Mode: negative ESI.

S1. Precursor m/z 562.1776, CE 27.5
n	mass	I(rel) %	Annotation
1	59.014	98	C2H3O2-
2	61.988	41
3	71.014	32	C3H3O2-
4	73.029	14	C3H5O2-
5	85.029	11	C4H5O2-
6	89.024	13	C3H5O3-
7	101.024	21	C4H5O3-
8	113.025	16	C5H5O3-
9	127.076	100	C7H11O2-
10	171.066	60	C8H11O4-
11	393.140	98
12	501.305	9
13	502.310	10
14	503.322	17
Result: Tentative composition C23H32NO15-.

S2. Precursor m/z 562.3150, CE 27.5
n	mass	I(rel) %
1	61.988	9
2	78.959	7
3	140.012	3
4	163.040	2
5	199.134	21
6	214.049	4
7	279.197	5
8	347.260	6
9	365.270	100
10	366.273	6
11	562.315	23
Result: Ion C27H49NO9P-, likely [M-H]- of C27H50NO9P; structure open.

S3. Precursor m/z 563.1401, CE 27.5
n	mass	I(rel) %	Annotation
1	59.014	17	C2H3O2-
2	61.988	15
3	71.014	34	C3H3O2-
4	87.009	21	C3H3O3-
5	93.034	36	C6H5O-
6	113.996	15	C4H2O4-•
7	115.004	90	C4H3O4-
8	123.045	21	C7H7O2-
9	133.030	11	C8H5O2-
10	157.014	22	C6H5O5-
11	165.056	15	C9H9O3-
12	175.025	100	C6H7O6-
13	221.045	46
14	383.099	21	C17H19O10-
Result: Tentative composition C26H27O14-.

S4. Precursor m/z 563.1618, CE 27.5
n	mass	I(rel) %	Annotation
1	73.030	44	C3H5O2-
2	87.009	29	C3H3O3-
3	99.009	12	C4H3O3-
4	116.929	12
5	117.019	89	C4H5O4-
6	173.009	35	C6H5O6-
7	193.087	15	C11H13O3-
8	194.058	14	C10H10O4-•
9	209.082	18	C11H13O4-
10	262.048	11	C13H10O6-•
11	265.072	12	C13H13O6-
12	277.071	35
13	337.093	40
14	563.161	100	precursor
Result: Tentative composition C23H31O16-.

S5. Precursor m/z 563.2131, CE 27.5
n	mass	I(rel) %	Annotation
1	59.014	53	C2H3O2-
2	71.014	23	C3H3O2-
3	85.030	11	C4H5O2-
4	99.082	16	C6H11O-
5	101.024	14	C4H5O3-
6	113.025	11	C5H5O3-
7	123.045	100	C7H7O2-
8	127.076	25	C7H11O2-
9	129.056	25	C6H9O3-
10	153.056	16	C8H9O3-
11	161.045	12	C6H9O5-
12	285.098	32
13	503.322	40
14	521.332	20
Result: Tentative composition C28H35O12-.

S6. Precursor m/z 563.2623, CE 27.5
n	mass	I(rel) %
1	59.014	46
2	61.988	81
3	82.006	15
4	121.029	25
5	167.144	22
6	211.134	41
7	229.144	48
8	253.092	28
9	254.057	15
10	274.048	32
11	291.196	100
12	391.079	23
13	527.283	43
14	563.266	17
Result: Fragments with one fitting formula: 121.029 C7H5O2-, 59.014 C2H3O2-. No confident formula. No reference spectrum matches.

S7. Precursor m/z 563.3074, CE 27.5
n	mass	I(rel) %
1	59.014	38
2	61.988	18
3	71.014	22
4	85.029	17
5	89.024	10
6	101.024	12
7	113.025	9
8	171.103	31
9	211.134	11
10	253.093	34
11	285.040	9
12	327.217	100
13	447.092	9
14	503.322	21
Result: The ion is C27H47O12-.

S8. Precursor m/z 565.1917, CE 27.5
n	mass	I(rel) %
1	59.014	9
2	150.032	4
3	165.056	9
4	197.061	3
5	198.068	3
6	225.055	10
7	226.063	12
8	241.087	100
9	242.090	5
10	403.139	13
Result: Ion C27H33O13-, likely [M-H]- of C27H34O13; structure open.

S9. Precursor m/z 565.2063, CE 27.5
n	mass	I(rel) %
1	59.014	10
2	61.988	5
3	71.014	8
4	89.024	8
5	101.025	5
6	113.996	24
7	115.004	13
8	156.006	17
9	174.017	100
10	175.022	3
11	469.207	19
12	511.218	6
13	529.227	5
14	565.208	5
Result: Fragments with one fitting formula: 115.004 C4H3O4-, 89.024 C3H5O3-, 71.014 C3H3O2-, 59.014 C2H3O2-. No confident formula. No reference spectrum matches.

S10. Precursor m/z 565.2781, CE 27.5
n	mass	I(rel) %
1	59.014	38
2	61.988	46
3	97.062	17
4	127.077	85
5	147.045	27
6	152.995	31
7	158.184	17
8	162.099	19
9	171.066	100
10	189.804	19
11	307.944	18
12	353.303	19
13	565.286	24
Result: Fragments with one fitting formula: 127.077 C7H11O2-, 59.014 C2H3O2-. No confident formula. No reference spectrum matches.

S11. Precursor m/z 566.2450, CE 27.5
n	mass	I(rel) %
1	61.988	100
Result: Candidate ion formulas, none certain: C24H40NO14-, score 0.81. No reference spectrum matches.

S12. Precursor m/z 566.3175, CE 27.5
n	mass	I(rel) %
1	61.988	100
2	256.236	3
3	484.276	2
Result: Tentative composition C31H44N5O3S-.

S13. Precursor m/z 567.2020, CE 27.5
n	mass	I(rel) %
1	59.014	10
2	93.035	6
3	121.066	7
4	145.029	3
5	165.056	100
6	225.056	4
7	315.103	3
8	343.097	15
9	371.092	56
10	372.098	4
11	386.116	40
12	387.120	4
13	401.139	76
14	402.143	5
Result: Fragments with one fitting formula: 121.066 C8H9O-, 93.035 C6H5O-, 59.014 C2H3O2-. No confident formula. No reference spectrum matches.

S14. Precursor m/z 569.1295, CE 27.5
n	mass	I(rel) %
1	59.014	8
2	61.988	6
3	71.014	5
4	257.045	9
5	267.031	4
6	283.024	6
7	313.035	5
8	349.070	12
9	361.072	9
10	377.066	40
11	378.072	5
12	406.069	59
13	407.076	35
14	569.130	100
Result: The ion is C28H25O13-.

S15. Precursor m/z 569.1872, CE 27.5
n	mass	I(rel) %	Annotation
1	59.014	6	C2H3O2-
2	61.988	15
3	127.077	86	C7H11O2-
4	134.038	15	C8H6O2-•
5	153.056	11	C8H9O3-
6	160.017	9
7	171.066	100	C8H11O4-
8	175.040	10	C10H7O3-
9	193.050	11	C10H9O4-
10	217.051	7	C12H9O4-
11	235.061	6	C12H11O5-
12	257.129	10
13	301.120	8
14	569.187	21	precursor
Result: Tentative composition C26H33O14-.

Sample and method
Organism listed for the study: Bletilla striata
Mass spectrometer: Q Exactive
Study: Reference metabolome of Bletilla striata, several tissues, redundant spectra removed
